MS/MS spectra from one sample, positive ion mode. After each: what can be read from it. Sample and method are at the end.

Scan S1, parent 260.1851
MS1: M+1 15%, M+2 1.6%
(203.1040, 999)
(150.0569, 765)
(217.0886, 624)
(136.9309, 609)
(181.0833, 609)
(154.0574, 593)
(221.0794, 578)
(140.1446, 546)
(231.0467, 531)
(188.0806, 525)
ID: Low-mass fragments fit 140.1446 C9H18N+. No formula scored well. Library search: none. Observed at 3.3 min. Collision energy 15.

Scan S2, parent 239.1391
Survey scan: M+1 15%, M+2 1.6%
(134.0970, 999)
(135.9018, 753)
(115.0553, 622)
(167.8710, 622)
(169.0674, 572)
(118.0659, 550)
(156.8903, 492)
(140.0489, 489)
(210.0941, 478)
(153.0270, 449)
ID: Composition C12H19N2O3+; not identified further. A better scan would help confirm this. Much of the strong signal is not assigned to this ion. Observed at 3.5 min. Collision energy 15.

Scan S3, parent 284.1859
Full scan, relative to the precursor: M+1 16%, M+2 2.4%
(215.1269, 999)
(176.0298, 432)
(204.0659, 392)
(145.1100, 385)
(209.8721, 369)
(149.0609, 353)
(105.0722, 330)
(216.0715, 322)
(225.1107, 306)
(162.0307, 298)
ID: Tentative composition C15H26NO4+. Much of the strong signal is not assigned to this ion. Observed at 3.4 min. Collision energy 15.

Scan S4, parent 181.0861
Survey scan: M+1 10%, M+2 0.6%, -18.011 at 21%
(153.0920, 999) C9H13O2+
(111.0453, 592) C6H7O2+
(135.0814, 430) C9H11O+
(117.0722, 241)
(181.0872, 183) C10H13O3+ precursor
(125.0607, 167) C7H9O2+
(140.1425, 80)
(118.0637, 61)
(118.0701, 57)
(139.0724, 56)
ID: C10H13O3+; most likely C10H12O3 as [M+H]+. No structure assigned. Observed at 3.6 min. Collision energy 15.

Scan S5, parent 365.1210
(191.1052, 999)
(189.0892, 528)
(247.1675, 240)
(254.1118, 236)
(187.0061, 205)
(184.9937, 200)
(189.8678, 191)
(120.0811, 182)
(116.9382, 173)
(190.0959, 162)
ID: Losses from the precursor: C6H8O6 to 189.0892. Low-mass fragments fit 120.0811 C8H10N+. No formula scored well. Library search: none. Observed at 3.3 min. Collision energy 15.

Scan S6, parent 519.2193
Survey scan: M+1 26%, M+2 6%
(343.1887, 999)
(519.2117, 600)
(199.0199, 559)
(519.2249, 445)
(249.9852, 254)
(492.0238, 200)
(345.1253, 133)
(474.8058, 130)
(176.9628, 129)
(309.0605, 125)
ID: Tentative composition C25H36NaO10+. Observed at 3.0 min. Collision energy 15.

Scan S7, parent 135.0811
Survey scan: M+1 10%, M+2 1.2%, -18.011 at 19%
(107.0501, 999) C7H7O+
(119.0485, 820) C8H7O+
(104.9423, 642)
ID: Tentative composition C9H11O+. Observed at 3.6 min. Collision energy 15.
Candidates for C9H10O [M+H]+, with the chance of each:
  6-methyl-6,7-dihydrocyclopenta[c]pyran, CC1C=C2C=COC=C2C1 0.08
  2-prop-1-enylcyclohexa-2,4-dien-1-one, CC=CC1=CC=CCC1=O 0.06
  1-ethyl-2-methoxycyclohexa-1,3-dien-5-yne, CCc1c#cccc1OC 0.04
  other 0.82

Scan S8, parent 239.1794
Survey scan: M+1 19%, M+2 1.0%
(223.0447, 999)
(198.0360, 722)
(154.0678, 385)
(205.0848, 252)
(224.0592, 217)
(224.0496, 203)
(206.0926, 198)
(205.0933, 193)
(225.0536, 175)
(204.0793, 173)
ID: Tentative composition C18H23+. Possibly formed in the source. Much of the strong signal is not assigned to this ion. Observed at 3.0 min. Collision energy 15.

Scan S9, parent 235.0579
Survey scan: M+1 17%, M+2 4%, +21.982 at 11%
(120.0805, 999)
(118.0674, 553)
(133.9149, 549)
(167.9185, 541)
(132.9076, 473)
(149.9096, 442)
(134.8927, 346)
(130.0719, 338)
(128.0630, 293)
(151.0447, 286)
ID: No formula scored well. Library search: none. Observed at 3.3 min. Collision energy 15.

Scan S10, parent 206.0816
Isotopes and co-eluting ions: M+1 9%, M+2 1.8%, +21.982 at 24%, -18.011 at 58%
(118.0666, 999) C8H8N+
(130.0663, 709) C9H8N+
(115.0544, 370) C9H7+
(142.0655, 342) C10H8N+
(143.0750, 338)
(117.0566, 289)
(147.0906, 226)
(161.0994, 201)
(131.0695, 177)
(116.0616, 169)
ID: Tentatively Indolelactic acid, O=C(O)C(O)Cc1c[nH]c2ccccc12 (C11H11NO3, [M+H]+). Likely class: Indoles and derivatives. Observed at 3.4 min. Collision energy 15.
Candidates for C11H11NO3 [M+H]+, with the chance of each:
  Indolelactic acid, O=C(O)C(O)Cc1c[nH]c2ccccc12 0.57
  other 0.43

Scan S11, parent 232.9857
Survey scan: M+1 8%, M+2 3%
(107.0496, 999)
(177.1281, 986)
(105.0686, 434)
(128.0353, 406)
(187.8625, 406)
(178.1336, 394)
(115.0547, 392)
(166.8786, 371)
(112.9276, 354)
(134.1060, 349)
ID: No formula scored well. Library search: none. Observed at 2.8 min. Collision energy 15.

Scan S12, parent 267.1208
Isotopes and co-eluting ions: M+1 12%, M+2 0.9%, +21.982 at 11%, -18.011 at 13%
(191.0704, 999) C11H11O3+
(163.0773, 449)
(132.0560, 292)
(120.0565, 259)
(119.0507, 247) C8H7O+
(192.0749, 233)
(148.0539, 222)
(131.0462, 206)
(105.0708, 191) C8H9+
(192.0701, 165)
ID: Tentative composition C14H19O5+. A better scan would help confirm this. Observed at 3.3 min. Collision energy 15.

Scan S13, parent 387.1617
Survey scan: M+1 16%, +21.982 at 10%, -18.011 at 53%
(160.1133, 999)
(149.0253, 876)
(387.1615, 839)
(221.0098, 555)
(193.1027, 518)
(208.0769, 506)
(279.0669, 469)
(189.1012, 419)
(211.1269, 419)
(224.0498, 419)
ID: Composition C16H28NaO9+; not identified further. A better scan would help confirm this. Much of the strong signal is not assigned to this ion. Observed at 3.4 min. Collision energy 15.

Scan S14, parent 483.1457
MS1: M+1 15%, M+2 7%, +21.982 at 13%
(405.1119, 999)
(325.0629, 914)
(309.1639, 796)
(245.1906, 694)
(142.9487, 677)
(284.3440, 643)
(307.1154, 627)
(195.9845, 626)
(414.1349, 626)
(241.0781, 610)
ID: Tentative composition C20H28NaO12+. A better scan would help confirm this. Much of the strong signal is not assigned to this ion. Observed at 3.5 min. Collision energy 15.

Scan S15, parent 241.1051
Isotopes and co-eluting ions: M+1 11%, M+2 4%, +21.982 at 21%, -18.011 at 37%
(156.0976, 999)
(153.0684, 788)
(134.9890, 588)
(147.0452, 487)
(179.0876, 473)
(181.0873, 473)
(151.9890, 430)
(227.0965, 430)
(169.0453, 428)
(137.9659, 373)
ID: No formula scored well. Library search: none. Observed at 3.2 min. Collision energy 15.

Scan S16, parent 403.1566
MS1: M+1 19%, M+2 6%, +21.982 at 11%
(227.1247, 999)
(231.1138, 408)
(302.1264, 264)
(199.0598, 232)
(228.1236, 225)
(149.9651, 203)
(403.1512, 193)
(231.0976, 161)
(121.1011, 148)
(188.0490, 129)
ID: Composition C16H28NaO10+; not identified further. A better scan would help confirm this. Observed at 3.1 min. Collision energy 15.

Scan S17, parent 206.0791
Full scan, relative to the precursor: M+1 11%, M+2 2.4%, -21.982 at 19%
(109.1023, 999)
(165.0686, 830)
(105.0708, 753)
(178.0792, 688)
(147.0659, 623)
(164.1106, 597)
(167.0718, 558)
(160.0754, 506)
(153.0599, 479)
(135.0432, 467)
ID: Tentative composition C11H12NO3+. This spectrum alone may not be enough to confirm it. Much of the strong signal is not assigned to this ion. Observed at 2.9 min. Collision energy 15.

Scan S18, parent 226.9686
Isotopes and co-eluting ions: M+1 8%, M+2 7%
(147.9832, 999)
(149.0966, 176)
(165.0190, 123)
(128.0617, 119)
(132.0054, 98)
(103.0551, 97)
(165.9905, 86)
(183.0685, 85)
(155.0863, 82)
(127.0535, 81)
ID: No formula scored well. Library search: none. Observed at 2.8 min. Collision energy 15.

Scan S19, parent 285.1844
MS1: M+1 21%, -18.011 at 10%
(198.0376, 999)
(183.1169, 970) C14H15+
(239.1804, 785) C18H23+
(169.1011, 587) C13H13+
(155.0854, 509) C12H11+
(141.0700, 463) C11H9+
(199.0437, 462)
(131.0863, 455) C10H11+
(157.1016, 415) C12H13+
(143.0857, 375) C11H11+
ID: Tentative composition C19H25O2+. Observed at 2.9 min. Collision energy 15.

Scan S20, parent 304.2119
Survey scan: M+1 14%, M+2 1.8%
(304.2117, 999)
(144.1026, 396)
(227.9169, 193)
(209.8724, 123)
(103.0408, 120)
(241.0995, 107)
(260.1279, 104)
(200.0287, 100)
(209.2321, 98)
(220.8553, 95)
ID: No formula scored well. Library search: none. Observed at 3.4 min. Collision energy 15.

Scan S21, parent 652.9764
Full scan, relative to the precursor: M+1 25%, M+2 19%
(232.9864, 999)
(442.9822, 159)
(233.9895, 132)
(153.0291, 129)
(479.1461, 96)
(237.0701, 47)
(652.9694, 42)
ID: Likely inorganic or metal-containing ion. Observed at 2.8 min. Collision energy 15.

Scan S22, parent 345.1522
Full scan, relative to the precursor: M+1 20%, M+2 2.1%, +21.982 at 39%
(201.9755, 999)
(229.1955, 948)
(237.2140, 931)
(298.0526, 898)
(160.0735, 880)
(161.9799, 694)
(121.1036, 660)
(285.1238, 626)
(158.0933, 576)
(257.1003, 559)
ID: Tentative composition C14H26NaO8+. A better scan would help confirm this. Much of the strong signal is not assigned to this ion. Observed at 3.2 min. Collision energy 15.

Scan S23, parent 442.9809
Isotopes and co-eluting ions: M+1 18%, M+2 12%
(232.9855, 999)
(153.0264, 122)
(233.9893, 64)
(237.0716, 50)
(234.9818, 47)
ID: Likely inorganic or metal-containing ion. Observed at 2.8 min. Collision energy 15.

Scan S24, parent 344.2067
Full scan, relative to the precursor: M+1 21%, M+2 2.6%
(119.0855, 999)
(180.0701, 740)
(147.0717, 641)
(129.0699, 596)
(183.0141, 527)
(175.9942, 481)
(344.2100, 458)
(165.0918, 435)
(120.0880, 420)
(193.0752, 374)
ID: Tentative composition C17H30NO6+. A better scan would help confirm this. Much of the strong signal is not assigned to this ion. Observed at 3.0 min. Collision energy 15.

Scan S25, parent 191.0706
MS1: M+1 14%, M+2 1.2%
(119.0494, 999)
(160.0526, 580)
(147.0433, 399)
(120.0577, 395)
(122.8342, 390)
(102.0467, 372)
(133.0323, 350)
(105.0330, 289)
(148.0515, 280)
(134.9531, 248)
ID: Composition C11H11O3+; not identified further. Much of the strong signal is not assigned to this ion. Observed at 3.3 min. Collision energy 15.

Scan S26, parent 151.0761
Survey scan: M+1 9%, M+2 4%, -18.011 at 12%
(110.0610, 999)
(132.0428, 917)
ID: Composition C9H11O2+; not identified further. A better scan would help confirm this. Much of the strong signal is not assigned to this ion. Observed at 3.2 min. Collision energy 15.

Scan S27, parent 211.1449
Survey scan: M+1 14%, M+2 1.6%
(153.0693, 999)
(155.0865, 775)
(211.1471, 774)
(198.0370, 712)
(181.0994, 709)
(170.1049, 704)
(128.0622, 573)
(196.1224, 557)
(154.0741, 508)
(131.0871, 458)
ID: No formula scored well. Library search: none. Observed at 2.9 min. Collision energy 15.

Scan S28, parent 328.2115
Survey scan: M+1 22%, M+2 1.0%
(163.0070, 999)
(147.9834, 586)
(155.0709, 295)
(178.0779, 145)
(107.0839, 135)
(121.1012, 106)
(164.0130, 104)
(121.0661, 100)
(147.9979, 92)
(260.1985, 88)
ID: Low-mass fragments fit 121.1012 C9H13+, 121.0661 C8H9O+. No formula scored well. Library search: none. Observed at 2.8 min. Collision energy 15.

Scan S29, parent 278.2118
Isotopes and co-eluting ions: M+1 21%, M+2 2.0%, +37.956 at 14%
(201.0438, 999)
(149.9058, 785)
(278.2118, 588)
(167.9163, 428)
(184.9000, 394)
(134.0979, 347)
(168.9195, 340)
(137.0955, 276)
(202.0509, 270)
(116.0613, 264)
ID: Tentative composition C17H28NO2+. Much of the strong signal is not assigned to this ion. Observed at 3.4 min. Collision energy 15.

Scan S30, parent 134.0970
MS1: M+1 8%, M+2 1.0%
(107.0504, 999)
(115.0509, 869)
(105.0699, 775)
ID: Composition C9H12N+; not identified further. Much of the strong signal is not assigned to this ion. Observed at 3.5 min. Collision energy 15.

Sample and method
Mass spectrometer: Waters SYNAPT G2-S
